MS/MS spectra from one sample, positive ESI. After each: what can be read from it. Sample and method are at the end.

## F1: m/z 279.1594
strong (>30%): 97.101 [C7H13+ (loss of C9H10O4)] 107.086 [C8H11+ (loss of C8H12O4)] 111.117 [C8H15+ (loss of C8H8O4)] 125.096 [C8H13O+ (loss of C8H10O3)] 153.091 [C9H13O2+ (loss of C7H10O2)] 203.128 [C10H19O4+ (loss of C6H4)] 219.175
medium (5-30%): 83.086 [C6H11+ (loss of C10H12O4)] 135.081 [C9H11O+ (loss of C7H12O3)] 247.170
[M+H]+ of C16H22O4; a weak lead is 1-O-methyl 9-O-phenyl nonanedioate, COC(=O)CCCCCCCC(=O)Oc1ccccc1 or something close to it. Elutes at 620 s.
Structure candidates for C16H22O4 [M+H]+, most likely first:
1-O-methyl 9-O-phenyl nonanedioate, COC(=O)CCCCCCCC(=O)Oc1ccccc1 30%
other 70%

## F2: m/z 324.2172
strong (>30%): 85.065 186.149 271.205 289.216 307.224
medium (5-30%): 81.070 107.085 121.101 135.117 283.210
Low-mass fragments fit 135.117 C10H15+, 121.101 C9H13+, 107.085 C8H11+, 85.065 C5H9O+, 81.070 C6H9+. Elutes at 620 s.

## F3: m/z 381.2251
strong (>30%): 381.225 [C19H34NaO6+ precursor]
medium (5-30%): 93.070 [C7H9+] 95.086 [C7H11+] 129.048 145.043 213.184 [C13H25O2+ (loss of C6H9NaO4)] 214.188
weak (<5%): 107.086 [C8H11+] 109.101 [C8H13+] 133.101 [C10H13+]
Likely formula C19H34O6 ([M+Na]+, ion C19H34NaO6+). Likely class: Fatty Acyls. This ion alone may not settle the call. Elutes at 623 s.

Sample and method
Source given for the study: environmental samples
MS platform: Q Exactive
This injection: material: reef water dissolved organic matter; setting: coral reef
Study: Moorea2021 Diel PearlJam Recharge
